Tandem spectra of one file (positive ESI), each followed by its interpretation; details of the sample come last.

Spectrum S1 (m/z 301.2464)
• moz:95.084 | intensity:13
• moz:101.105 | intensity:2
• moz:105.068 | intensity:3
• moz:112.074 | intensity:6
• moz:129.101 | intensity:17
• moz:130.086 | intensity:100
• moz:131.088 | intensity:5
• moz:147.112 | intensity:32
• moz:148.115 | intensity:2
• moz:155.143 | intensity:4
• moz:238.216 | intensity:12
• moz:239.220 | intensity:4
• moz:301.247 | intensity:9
Likely Lys-C10:0, CCCCCCCCCC(=O)NC(CCCCN)C(=O)O (C16H32N2O3, [M+H]+). Class: Carboxylic acids and derivatives. Elutes at 7.1 min.
Chance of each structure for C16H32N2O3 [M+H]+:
  76% Lys-C10:0, CCCCCCCCCC(=O)NC(CCCCN)C(=O)O
  24% not listed
Assigned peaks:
  95.084 = C7H11+
  112.074 = C6H10NO+
  129.101 = C6H13N2O+
  130.086 = C6H12NO2+ (*C(CCCCN)C(=O)O)
  147.112 = C6H15N2O2+ (*NC(CCCCN)C(=O)O)
  238.216 = C15H28NO+ (CH5NO2 lost)
  301.247 = C16H33N2O3+ (precursor)

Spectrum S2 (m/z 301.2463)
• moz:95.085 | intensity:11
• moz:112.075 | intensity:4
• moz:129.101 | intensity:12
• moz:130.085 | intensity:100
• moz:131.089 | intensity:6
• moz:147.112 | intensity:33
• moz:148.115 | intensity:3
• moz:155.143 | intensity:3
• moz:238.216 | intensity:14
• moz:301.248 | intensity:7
Likely Lys-C10:0, CCCCCCCCCC(=O)NC(CCCCN)C(=O)O (C16H32N2O3, [M+H]+). Class: Carboxylic acids and derivatives. Elutes at 7.1 min.
Chance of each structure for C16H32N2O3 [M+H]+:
  75% Lys-C10:0, CCCCCCCCCC(=O)NC(CCCCN)C(=O)O
  25% not listed
Assigned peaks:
  95.085 = C7H11+
  112.075 = C6H10NO+
  129.101 = C6H13N2O+
  130.085 = C6H12NO2+ (*C(CCCCN)C(=O)O)
  147.112 = C6H15N2O2+ (*NC(CCCCN)C(=O)O)
  238.216 = C15H28NO+ (CH5NO2 lost)
  301.248 = C16H33N2O3+ (precursor)

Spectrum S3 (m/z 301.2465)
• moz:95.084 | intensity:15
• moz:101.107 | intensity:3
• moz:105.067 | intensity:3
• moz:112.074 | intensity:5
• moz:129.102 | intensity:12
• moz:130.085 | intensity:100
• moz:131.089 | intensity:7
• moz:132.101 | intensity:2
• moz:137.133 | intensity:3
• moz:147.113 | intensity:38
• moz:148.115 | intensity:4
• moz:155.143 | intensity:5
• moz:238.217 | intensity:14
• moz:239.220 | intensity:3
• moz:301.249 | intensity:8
Likely Lys-C10:0, CCCCCCCCCC(=O)NC(CCCCN)C(=O)O (C16H32N2O3, [M+H]+). Class: Carboxylic acids and derivatives. Elutes at 7.1 min.
Chance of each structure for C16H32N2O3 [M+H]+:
  75% Lys-C10:0, CCCCCCCCCC(=O)NC(CCCCN)C(=O)O
  25% not listed
Assigned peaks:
  95.084 = C7H11+
  112.074 = C6H10NO+
  129.102 = C6H13N2O+
  130.085 = C6H12NO2+ (*C(CCCCN)C(=O)O)
  147.113 = C6H15N2O2+ (*NC(CCCCN)C(=O)O)
  155.143 = C10H19O+ (*C(=O)CCCCCCCCC)
  238.217 = C15H28NO+ (CH5NO2 lost)
  301.249 = C16H33N2O3+ (precursor)

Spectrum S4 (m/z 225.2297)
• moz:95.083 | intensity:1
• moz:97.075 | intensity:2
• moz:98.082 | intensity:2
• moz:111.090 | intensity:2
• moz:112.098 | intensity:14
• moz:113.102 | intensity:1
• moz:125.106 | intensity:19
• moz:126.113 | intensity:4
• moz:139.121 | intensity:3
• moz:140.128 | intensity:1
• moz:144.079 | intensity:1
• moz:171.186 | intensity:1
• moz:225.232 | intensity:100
Formula candidates: C14H29N2+ (score 0.81, explains 87%). Top candidate: [M+H]+ of C14H28N2. Under C14H29N2+: main product ions: 139.121 C8H15N2+, 125.106 C7H13N2+, 111.090 C6H11N2+, 97.075 C5H9N2+. Elutes at 7.4 min.

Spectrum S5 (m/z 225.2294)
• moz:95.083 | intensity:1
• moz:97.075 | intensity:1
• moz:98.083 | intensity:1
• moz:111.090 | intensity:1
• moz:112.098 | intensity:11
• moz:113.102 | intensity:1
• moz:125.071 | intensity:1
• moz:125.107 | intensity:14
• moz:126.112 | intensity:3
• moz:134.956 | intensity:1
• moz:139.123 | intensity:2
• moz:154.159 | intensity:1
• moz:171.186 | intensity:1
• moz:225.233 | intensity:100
Formula candidates: C14H29N2+ (score 0.64, explains 76%). Top candidate: [M+H]+ of C14H28N2. Under C14H29N2+: main product ions: 171.186 C10H23N2+, 154.159 C10H20N+, 139.123 C8H15N2+, 125.107 C7H13N2+, 111.090 C6H11N2+, 97.075 C5H9N2+. Elutes at 7.4 min.

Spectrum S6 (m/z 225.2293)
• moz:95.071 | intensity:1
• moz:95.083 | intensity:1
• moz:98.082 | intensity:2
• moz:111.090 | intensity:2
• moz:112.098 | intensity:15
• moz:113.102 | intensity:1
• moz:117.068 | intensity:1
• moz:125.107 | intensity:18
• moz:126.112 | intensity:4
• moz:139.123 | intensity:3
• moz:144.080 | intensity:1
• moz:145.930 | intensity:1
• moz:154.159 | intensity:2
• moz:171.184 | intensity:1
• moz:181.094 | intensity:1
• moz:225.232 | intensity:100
Formula candidates: C14H29N2+ (score 0.63, explains 71%). Top candidate: [M+H]+ of C14H28N2. Under C14H29N2+: fragments: 154.159 C10H20N+, 139.123 C8H15N2+, 125.107 C7H13N2+, 111.090 C6H11N2+. Elutes at 7.4 min.

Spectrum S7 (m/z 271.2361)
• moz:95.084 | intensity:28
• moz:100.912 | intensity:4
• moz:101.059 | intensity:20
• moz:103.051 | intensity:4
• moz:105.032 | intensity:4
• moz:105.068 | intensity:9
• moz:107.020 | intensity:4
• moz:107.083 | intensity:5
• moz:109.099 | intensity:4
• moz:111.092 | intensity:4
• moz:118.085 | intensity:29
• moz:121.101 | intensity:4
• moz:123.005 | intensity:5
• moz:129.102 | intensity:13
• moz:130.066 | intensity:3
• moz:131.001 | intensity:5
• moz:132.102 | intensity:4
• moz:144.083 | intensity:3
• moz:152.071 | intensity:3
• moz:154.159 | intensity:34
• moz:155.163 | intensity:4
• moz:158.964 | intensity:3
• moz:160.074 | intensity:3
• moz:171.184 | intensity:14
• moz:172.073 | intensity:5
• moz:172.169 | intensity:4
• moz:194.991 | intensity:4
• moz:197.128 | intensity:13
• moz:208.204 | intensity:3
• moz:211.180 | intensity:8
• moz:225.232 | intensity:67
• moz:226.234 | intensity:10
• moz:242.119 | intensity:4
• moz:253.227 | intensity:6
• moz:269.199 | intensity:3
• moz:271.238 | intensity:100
Best ion formula, uncertain: C15H31N2O2+. Elutes at 7.5 min.
Assigned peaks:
  95.084 = C7H11+
  101.059 = C5H9O2+
  103.051 = C3H7N2O2+
  105.032 = C7H5O+
  105.068 = C8H9+
  107.083 = C8H11+
  109.099 = C8H13+
  111.092 = C6H11N2+
  118.085 = C5H12NO2+
  121.101 = C9H13+
  129.102 = C6H13N2O+
  132.102 = C6H14NO2+
  154.159 = C10H20N+
  171.184 = C10H23N2+
  172.169 = C10H22NO+ (C5H9NO lost)
  208.204 = C14H26N+ (CH5NO2 lost)
  211.180 = C12H23N2O+ (C3H8O lost)
  225.232 = C14H29N2+ (CH2O2 lost)
  253.227 = C15H29N2O+ (H2O lost)
  271.238 = C15H31N2O2+ (precursor)

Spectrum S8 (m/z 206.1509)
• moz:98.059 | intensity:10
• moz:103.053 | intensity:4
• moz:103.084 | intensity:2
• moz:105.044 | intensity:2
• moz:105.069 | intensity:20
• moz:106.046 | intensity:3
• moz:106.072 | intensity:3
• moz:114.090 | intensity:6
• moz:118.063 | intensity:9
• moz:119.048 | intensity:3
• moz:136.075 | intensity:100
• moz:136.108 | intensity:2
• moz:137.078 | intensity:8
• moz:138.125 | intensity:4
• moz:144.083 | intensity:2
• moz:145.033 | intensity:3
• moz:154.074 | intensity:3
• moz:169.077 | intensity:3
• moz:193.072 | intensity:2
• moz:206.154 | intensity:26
Likely formula C13H19NO ([M+H]+, ion C13H20NO+). Elutes at 7.5 min.
Assigned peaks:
  98.059 = C5H8NO+
  103.053 = C8H7+
  105.069 = C8H9+
  114.090 = C6H12NO+ (C7H8 lost)
  118.063 = C8H8N+ (C5H12O lost)
  136.075 = C8H10NO+ (C5H10 lost)
  206.154 = C13H20NO+ (precursor)

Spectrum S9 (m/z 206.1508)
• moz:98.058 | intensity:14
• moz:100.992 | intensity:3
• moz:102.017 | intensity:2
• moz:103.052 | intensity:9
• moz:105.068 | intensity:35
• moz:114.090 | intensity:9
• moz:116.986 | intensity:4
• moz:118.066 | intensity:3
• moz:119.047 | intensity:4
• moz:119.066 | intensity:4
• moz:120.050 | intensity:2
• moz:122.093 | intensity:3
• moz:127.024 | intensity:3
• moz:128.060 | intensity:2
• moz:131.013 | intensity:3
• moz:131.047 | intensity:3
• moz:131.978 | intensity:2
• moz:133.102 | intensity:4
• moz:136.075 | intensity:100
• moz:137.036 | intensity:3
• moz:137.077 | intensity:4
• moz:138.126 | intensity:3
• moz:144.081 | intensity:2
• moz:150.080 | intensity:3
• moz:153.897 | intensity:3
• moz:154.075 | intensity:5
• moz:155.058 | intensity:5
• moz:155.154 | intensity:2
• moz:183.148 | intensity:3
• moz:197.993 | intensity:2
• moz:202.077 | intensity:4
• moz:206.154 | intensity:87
Likely formula C13H19NO ([M+H]+, ion C13H20NO+). Elutes at 7.6 min.
Assigned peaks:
  98.058 = C5H8NO+
  103.052 = C8H7+
  105.068 = C8H9+
  114.090 = C6H12NO+ (C7H8 lost)
  136.075 = C8H10NO+ (C5H10 lost)
  206.154 = C13H20NO+ (precursor)

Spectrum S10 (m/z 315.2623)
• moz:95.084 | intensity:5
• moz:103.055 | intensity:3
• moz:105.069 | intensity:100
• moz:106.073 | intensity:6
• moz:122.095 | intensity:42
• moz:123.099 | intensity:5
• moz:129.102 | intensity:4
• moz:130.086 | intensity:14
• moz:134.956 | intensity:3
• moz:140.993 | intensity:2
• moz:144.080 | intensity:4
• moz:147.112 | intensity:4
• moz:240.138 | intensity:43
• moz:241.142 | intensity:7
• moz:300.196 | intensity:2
Best ion formula, uncertain: C17H35N2O3+. A better scan would help confirm this. Elutes at 7.7 min.
Assigned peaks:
  95.084 = C7H11+
  105.069 = C8H9+
  122.095 = C8H12N+
  130.086 = C6H12NO2+
  147.112 = C6H15N2O2+

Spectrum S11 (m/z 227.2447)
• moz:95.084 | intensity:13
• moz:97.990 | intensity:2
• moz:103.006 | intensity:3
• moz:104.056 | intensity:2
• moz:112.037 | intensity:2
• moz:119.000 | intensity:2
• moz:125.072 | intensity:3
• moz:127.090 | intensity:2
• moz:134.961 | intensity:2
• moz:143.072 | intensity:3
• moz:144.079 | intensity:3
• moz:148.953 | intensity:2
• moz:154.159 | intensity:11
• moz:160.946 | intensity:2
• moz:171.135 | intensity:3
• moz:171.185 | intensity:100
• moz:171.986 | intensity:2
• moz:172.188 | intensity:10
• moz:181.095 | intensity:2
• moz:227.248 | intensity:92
Formula candidates: C14H31N2+ (score 0.11, explains 38%). Elutes at 7.9 min.

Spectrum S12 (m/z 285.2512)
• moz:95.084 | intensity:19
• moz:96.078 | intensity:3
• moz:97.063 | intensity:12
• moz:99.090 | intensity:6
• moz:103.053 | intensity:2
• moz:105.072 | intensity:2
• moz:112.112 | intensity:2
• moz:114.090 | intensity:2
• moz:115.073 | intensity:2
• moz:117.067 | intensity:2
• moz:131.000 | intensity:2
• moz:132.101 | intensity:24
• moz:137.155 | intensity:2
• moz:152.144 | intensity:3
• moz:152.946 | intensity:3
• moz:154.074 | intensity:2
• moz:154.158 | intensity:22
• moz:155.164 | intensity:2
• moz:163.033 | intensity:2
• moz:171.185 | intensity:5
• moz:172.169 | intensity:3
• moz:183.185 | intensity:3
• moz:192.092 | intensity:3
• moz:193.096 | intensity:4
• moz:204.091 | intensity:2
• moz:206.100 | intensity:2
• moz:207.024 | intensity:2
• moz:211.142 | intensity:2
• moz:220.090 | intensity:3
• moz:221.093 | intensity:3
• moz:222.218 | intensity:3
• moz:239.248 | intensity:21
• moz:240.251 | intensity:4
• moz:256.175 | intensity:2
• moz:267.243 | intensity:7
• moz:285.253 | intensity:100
Likely formula C16H32N2O2 ([M+H]+, ion C16H33N2O2+). Elutes at 7.9 min.
Assigned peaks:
  95.084 = C7H11+
  97.063 = C6H9O+
  99.090 = C5H11N2+
  103.053 = C8H7+
  112.112 = C7H14N+
  114.090 = C6H12NO+
  115.073 = C6H11O2+
  132.101 = C6H14NO2+
  152.144 = C10H18N+
  154.158 = C10H20N+
  171.185 = C10H23N2+
  172.169 = C10H22NO+
  183.185 = C11H23N2+
  239.248 = C15H31N2+ (CH2O2 lost)
  267.243 = C16H31N2O+ (H2O lost)
  285.253 = C16H33N2O2+ (precursor)

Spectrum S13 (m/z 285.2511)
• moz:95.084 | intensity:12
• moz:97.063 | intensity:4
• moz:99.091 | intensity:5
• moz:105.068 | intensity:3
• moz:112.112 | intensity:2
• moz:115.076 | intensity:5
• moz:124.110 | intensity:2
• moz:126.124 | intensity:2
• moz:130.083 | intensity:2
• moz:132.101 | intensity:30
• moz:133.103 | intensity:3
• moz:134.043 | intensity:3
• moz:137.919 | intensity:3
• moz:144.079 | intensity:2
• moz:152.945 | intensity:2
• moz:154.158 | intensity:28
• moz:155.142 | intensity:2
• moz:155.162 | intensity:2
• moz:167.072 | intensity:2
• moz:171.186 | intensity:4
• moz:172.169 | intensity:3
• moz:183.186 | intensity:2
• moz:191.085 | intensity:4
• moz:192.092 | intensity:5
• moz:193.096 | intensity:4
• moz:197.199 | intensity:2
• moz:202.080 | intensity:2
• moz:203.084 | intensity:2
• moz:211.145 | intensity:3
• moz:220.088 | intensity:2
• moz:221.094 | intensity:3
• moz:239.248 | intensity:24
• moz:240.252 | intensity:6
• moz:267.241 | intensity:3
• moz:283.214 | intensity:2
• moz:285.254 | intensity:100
Likely formula C16H32N2O2 ([M+H]+, ion C16H33N2O2+). Elutes at 7.9 min.
Assigned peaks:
  95.084 = C7H11+
  97.063 = C6H9O+
  99.091 = C5H11N2+
  105.068 = C8H9+
  112.112 = C7H14N+
  115.076 = C6H11O2+
  124.110 = C8H14N+
  132.101 = C6H14NO2+
  154.158 = C10H20N+
  155.142 = C10H19O+
  171.186 = C10H23N2+
  172.169 = C10H22NO+
  183.186 = C11H23N2+
  197.199 = C12H25N2+ (C4H8O2 lost)
  239.248 = C15H31N2+ (CH2O2 lost)
  267.241 = C16H31N2O+ (H2O lost)
  285.254 = C16H33N2O2+ (precursor)

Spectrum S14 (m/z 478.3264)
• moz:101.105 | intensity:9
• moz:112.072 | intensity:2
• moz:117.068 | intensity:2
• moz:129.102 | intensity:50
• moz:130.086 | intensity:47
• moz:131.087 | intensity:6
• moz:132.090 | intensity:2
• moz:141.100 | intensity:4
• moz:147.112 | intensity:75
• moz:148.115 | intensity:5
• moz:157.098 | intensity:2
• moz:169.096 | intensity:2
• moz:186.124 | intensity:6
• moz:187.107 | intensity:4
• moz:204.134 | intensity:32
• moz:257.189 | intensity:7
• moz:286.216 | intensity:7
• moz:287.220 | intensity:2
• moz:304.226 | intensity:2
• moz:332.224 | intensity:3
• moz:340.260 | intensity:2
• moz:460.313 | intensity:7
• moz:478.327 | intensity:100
Best ion formula, uncertain: C26H44N3O5+. Class: Carboxylic acids and derivatives. Elutes at 8.1 min.
Assigned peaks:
  101.105 = C5H13N2+
  129.102 = C6H13N2O+
  130.086 = C6H12NO2+
  141.100 = C7H13N2O+
  147.112 = C6H15N2O2+
  187.107 = C8H15N2O3+
  204.134 = C8H18N3O3+
  257.189 = C18H25O+
  286.216 = C19H28NO+
  460.313 = C26H42N3O4+ (H2O lost)
  478.327 = C26H44N3O5+ (precursor)

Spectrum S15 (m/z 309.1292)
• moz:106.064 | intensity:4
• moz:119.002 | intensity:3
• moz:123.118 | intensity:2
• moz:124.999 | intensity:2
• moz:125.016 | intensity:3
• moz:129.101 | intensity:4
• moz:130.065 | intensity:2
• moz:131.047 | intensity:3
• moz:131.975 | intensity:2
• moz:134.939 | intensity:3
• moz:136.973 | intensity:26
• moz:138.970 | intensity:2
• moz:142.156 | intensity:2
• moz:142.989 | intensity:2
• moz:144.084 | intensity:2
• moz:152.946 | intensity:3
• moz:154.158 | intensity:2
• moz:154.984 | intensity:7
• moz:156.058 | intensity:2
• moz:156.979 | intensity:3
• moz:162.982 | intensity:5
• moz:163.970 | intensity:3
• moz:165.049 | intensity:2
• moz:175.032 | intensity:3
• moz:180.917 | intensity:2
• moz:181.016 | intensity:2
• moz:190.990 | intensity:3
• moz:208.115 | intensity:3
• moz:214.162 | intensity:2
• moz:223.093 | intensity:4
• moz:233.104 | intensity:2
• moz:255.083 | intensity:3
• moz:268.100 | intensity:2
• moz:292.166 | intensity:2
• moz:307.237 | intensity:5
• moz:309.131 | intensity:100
Unknown. Elutes at 8.2 min.

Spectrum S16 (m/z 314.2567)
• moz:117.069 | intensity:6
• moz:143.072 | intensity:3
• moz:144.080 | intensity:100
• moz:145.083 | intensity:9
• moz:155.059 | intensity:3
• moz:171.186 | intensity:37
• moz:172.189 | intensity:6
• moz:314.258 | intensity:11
Formula candidates: C20H32N3+ (score 0.41, explains 80%). Fragments with one fitting formula: 171.186 C10H23N2+. Elutes at 8.4 min.

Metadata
Species: Photorhabdus or Xenorhabdus
Mass spectrometer: impact
Preparation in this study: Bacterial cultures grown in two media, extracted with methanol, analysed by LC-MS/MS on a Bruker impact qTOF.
Sample metadata: material: bacterial culture extract; extract: methanol; method: Bruker impact qTOF LC-MS/MS
Project: PhotoXeno Thai screen
